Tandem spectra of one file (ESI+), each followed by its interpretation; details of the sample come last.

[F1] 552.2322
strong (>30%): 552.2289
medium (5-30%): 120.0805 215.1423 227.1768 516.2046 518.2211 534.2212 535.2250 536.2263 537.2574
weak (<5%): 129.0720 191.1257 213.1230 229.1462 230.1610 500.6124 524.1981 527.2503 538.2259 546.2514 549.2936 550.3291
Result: Fragments with one fitting formula: 120.0805 C8H10N+. Possible markers: 120.0805 (phenylalanine immonium). No formula scored well. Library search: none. Retention time: 4.2 min.

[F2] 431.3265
strong (>30%): 388.2838 [C24H38NO3+] 431.3275 [C26H43N2O3+ precursor]
medium (5-30%): 131.0856 [C10H11+] 192.1329 370.2738 [C24H36NO2+] 371.2766 389.2885 429.2572
weak (<5%): 86.0994 87.0466 116.0714 [C5H10NO2+] 120.0793 139.0962 153.1346 163.1575 229.1604 [C16H21O+] 268.9197 269.1716 353.2474 [C24H33O2+] 399.1782 429.2257 429.3093
Result: Best ion formula, uncertain: C26H43N2O3+. Retention time: 4.1 min.

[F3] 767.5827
strong (>30%): 357.2790 [C24H37O2+]
medium (5-30%): 358.2836 375.2910 [C24H39O3+]
weak (<5%): 133.1016 147.1181 149.1330 161.1326 181.1223 189.1644 195.1393 201.1632 207.1414 215.1794 229.1949 243.2139 247.1670 275.2001 339.2683 340.2689 359.2831 373.2740 376.2959
Result: [M+H]+ of C48H78O7; a weak lead is CC(CCC(=O)OC1CCC2(C)C(CCC3C2CC(O)C2(C)C(C(C)CCC(=O)O)CCC32)C1)C1CCC2C3CCC4CC(O)CCC4(C)C3CC(O)C12C or something close to it. Class: Steroids and steroid derivatives. Retention time: 6.0 min.
Structure candidates for C48H78O7 [M+H]+, most likely first: 0.12 CC(CCC(=O)OC1CCC2(C)C(C1)CC(O)C1C2CCC2(C)C(C(C)CCC(=O)O)CCC12)C1CCC2C3C(O)CC4CC(O)CCC4(C)C3CCC12C | 0.08 CC(CCC(=O)OC1CCC2(C)C(CCC3C2CC(O)C2(C)C(C(C)CCC(=O)O)CCC32)C1)C1CCC2C3CCC4CC(O)CCC4(C)C3CC(O)C12C | 0.03 CC(CCC(=O)O)C1CCC2C3C(O)CC4CC(OC(=O)CCC(C)C5CCC6C7CCC8CC(O)CCC8(C)C7CC(O)C56C)CCC4(C)C3CCC12C | 0.03 CC(CCC(=O)OC1CCC2(C)C(C1)CC(O)C1C2CCC2(C)C(C(C)CCC(=O)O)CCC12)C1CCC2C3CC(O)C4CC(O)CCC4(C)C3CCC12C | 0.03 CC(CCC(=O)OC1CC2CC(O)CCC2(C)C2CCC3(C)C(C(C)CCC(=O)O)CCC3C12)C1CCC2C3C(O)CC4CC(O)CCC4(C)C3CCC12C | 0.71 other

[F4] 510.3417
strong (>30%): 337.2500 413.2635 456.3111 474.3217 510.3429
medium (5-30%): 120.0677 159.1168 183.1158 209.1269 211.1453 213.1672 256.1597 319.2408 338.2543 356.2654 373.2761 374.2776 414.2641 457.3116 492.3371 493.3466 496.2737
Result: [M+H]+ of C28H47NO7; a weak lead is Thr-CA, CC(O)C(NC(=O)CCC(C)C1CCC2C3C(O)CC4CC(O)CCC4(C)C3CC(O)C12C)C(=O)O or something close to it. Retention time: 5.1 min.

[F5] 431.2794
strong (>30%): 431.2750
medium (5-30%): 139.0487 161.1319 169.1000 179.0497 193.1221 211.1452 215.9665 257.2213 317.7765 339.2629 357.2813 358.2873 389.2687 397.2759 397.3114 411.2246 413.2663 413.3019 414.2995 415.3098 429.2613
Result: Neutral losses: C2H2O to 389.2687, C2H2O3 to 357.2813. No formula scored well. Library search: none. Retention time: 6.1 min.

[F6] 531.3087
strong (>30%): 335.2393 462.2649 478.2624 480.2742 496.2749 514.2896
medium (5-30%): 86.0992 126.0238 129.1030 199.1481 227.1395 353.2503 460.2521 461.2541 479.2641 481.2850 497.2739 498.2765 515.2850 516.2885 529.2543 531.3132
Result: Best ion formula, uncertain: C26H47N2O7S+. Retention time: 4.2 min.

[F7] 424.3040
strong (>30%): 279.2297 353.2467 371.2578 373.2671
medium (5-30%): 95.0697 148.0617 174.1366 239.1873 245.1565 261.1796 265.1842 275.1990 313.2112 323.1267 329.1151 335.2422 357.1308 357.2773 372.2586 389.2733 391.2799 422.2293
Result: Ion formula C24H42NO5+; adduct and structure open. This scan alone may not settle the call. Much of the strong signal is not assigned to this ion. Retention time: 6.2 min.

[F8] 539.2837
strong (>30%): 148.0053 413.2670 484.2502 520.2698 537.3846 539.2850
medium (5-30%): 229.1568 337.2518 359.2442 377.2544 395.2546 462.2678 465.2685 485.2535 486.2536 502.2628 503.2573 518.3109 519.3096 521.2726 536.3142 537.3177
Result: [M+Na]+ of C26H45NO7S; a weak lead is Taurocholic acid, CC(CCC(=O)NCCS(=O)(=O)O)C1CCC2C3C(O)CC4CC(O)CCC4(C)C3CC(O)C12C or something close to it. The selected precursor is its M+1 isotope peak. Retention time: 4.6 min.

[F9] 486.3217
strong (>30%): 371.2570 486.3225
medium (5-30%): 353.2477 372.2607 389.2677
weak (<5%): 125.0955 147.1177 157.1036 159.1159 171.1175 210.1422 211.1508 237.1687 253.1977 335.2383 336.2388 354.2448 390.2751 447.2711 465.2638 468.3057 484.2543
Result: Best ion formula, uncertain: C29H44NO5+. This scan alone may not settle the call. Retention time: 4.7 min.

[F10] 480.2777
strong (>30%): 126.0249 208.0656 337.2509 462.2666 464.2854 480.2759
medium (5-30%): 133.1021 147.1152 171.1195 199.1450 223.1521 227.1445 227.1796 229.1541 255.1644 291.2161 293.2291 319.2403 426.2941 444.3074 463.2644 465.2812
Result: Ion formula C26H42NO5S+; adduct and structure open. Retention time: 4.7 min.

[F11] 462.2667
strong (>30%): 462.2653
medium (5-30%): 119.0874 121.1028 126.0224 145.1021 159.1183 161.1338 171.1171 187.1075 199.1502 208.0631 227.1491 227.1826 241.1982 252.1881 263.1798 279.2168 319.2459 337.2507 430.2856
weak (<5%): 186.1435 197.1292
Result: Fragments with one fitting formula: 171.1171 C13H15+, 145.1021 C11H13+. No formula scored well. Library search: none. Retention time: 4.6 min.

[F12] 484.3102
strong (>30%): 162.1116 466.3005 [C26H44NO4S+]
medium (5-30%): 75.0291 117.0690 119.0872 126.0224 [C2H8NO3S+] 161.1290 163.1176 173.1314 175.1471 323.2747 [C24H35+] 337.2572 [C21H37OS+] 341.2855 [C24H37O+] 413.3022 428.3021 429.2928 431.3163 444.3286 447.3236 467.2952 468.2994 482.3197
Result: [M+H]+ of C26H45NO5S; best candidate, uncertain: Taurolithocholic acid, CC(CCC(=O)NCCS(=O)(=O)O)C1CCC2C3CCC4CC(O)CCC4(C)C3CCC12C. Class: Steroids and steroid derivatives. Retention time: 6.2 min.
Structure candidates for C26H45NO5S [M+H]+, most likely first: 0.58 Taurolithocholic acid, CC(CCC(=O)NCCS(=O)(=O)O)C1CCC2C3CCC4CC(O)CCC4(C)C3CCC12C | 0.05 CC(CCC(=O)NCCS(=O)(=O)O)C1CCC2C3C(O)CC4CCCCC4(C)C3CCC12C | 0.37 other

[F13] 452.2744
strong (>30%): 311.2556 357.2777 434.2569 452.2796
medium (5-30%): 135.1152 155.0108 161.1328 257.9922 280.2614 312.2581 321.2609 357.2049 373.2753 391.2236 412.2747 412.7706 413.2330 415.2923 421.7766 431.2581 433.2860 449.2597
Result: Best ion formula, uncertain: C21H43NO7P+. This scan alone may not settle the call. Retention time: 7.0 min.

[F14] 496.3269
strong (>30%): 337.2510 442.2964 [C27H40NO4+] 460.3083 [C27H42NO5+] 462.3013 478.3178 [C27H44NO6+]
medium (5-30%): 106.0502 [C3H8NO3+] 126.0245 157.1027 199.1484 [C15H19+] 227.1427 [C16H19O+] 227.1783 319.2433 [C24H31+] 338.2546 355.2660 380.3005 [C19H42NO6+] 443.2972 444.2986 461.3080 462.2691 479.3195 480.2820 496.3205
Result: C27H46NO7+; most likely C27H45NO7 as [M+H]+. No structure assigned. Retention time: 4.9 min.

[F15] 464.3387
strong (>30%): 428.3171 [C27H42NO3+] 429.3101 446.3267 [C27H44NO4+]
medium (5-30%): 81.0723 90.0578 147.1109 187.1511 191.1447 201.0938 223.1598 227.1770 235.1200 311.2407 339.2670 355.2670 413.3055 428.2693 429.2643 447.2471 449.3226 462.2568 462.3005
Result: Ion formula C27H46NO5+; adduct and structure open. Class: Steroids and steroid derivatives. This scan alone may not settle the call. Retention time: 6.3 min.
Structure candidates for C27H45NO5 [M+H]+, most likely first: 0.06 Sarcoursodeoxycholic acid, CC(CCC(=O)N(C)CC(=O)O)C1CCC2C3C(O)CC4CC(O)CCC4(C)C3CCC12C | 0.04 CNCC(=O)C1CC(O)CC2CC(O)C3C4CCC(C(C)CCC(=O)O)C4(C)CCC3C21C | 0.03 CC(CCC(=O)NCCC(=O)O)C1CCC2C3CC(O)C4CC(O)CCC4(C)C3CCC12C (in silico) | 0.87 other

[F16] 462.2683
strong (>30%): 126.0219 [C2H8NO3S+] 147.1167 [C11H15+] 159.1174 [C12H15+] 462.2678 [C26H40NO4S+ precursor]
medium (5-30%): 111.0799 [C7H11O+] 120.0819 [C8H10N+] 127.0284 127.0572 [C7H11S+] 133.0986 143.0905 145.1009 [C11H13+] 161.1323 [C12H17+] 171.1164 [C13H15+] 173.1336 [C13H17+] 175.0796 [C8H15O2S+] 185.1296 199.1479 [C15H19+] 208.0663 287.1594 337.2604 443.2111 460.2674
Result: Best ion formula, uncertain: C26H40NO4S+. This scan alone may not settle the call. Retention time: 4.2 min.

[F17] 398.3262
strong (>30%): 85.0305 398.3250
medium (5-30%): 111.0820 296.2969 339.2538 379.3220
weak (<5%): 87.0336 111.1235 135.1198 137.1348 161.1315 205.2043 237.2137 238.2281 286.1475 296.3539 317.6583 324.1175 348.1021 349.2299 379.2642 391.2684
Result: Neutral losses: C3H9N to 339.2538. No formula scored well. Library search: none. Retention time: 7.5 min.

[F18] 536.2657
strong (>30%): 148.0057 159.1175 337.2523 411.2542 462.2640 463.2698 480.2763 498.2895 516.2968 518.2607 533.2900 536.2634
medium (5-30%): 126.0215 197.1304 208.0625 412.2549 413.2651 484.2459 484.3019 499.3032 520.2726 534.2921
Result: Fragments with one fitting formula: 159.1175 C12H15+. No formula scored well. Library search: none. Retention time: 4.5 min.

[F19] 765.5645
strong (>30%): 355.2645 [C24H35O2+] 357.2787 [C24H37O2+] 373.2735 [C24H37O3+] 391.2825
medium (5-30%): 201.1644 [C15H21+] 236.1734 337.2543 [C24H33O+] 339.2706 [C24H35O+] 356.2269 356.2676 358.2849 361.2746 [C23H37O3+] 372.2599 374.2751 375.1829 [C21H27O6+] 375.2162 [C22H31O5+] 375.2887 [C24H39O3+] 392.2894
weak (<5%): 163.1450 215.1821 377.2258 [C29H29+] 380.2628
Result: C48H77O7+; most likely C48H76O7 as [M+H]+. No structure assigned. Retention time: 6.3 min.
Structure candidates, most likely first: 0.26 CC(CCC(=O)OC1CCC2(C)C(C1)CC(O)C1C2CCC2(C)C(C(C)CCC(=O)O)CCC12)C1CCC2C3C(=O)CC4CC(O)CCC4(C)C3CCC12C as [M+H]+ | 0.09 CC(CCC(=O)O)C1CCC2C3C(O)CC4CC(OC(=O)CCC(C)C5CCC6C7C(O)CC8CC(O)CCC8(C)C7CC(O)C56C)CCC4(C)C3CCC12C as [M+H-H2O]+ | 0.04 CC(CCC(=O)OC1CCC2(C)C(CCC3C2CC(O)C2(C)C(C(C)CCC(=O)O)CCC32)C1)C1CCC2C3CCC4CC(O)CCC4(C)C3CC(=O)C12C as [M+H]+ | 0.03 CC(CCC(=O)O)C1CCC2C3C(O)CC4CC(OC(=O)CCC(C)C5CCC6C7CCC8CC(O)CCC8(C)C7CC(=O)C56C)CCC4(C)C3CCC12C as [M+H]+ (in silico) | 0.58 other

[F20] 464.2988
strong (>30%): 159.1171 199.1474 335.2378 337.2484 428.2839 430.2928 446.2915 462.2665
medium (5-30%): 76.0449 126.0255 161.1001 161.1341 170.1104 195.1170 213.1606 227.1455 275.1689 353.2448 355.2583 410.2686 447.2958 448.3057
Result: Neutral losses: 3 H2O to 410.2686. Fragments with one fitting formula: 159.1171 C12H15+. No formula scored well. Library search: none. Retention time: 4.7 min.

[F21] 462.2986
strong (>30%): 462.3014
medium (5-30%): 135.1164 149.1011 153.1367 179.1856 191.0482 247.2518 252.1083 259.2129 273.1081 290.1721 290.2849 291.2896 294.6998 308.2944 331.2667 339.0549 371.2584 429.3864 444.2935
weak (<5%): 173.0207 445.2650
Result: Best ion formula, uncertain: C23H45NO6P+. This scan alone may not settle the call. Retention time: 7.5 min.

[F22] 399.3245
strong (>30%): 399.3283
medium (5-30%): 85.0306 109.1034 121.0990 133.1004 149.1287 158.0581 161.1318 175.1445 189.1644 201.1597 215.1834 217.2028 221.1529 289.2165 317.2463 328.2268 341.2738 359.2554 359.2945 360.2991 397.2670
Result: Best ion formula, uncertain: C27H43O2+. This scan alone may not settle the call. Retention time: 8.3 min.

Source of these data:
Source: Mus musculus
Mass spectrometer: maXis
This injection: material: feces; genotype: wild type; antibiotics: none; treatment: high-fat diet; strain: C57Bl/6; time: 6 months; extract: ethanol-water (9:1); method: reverse phase C18, ESI positive, maXis Impact HD; health: T1d, NASH driven HCC
Study: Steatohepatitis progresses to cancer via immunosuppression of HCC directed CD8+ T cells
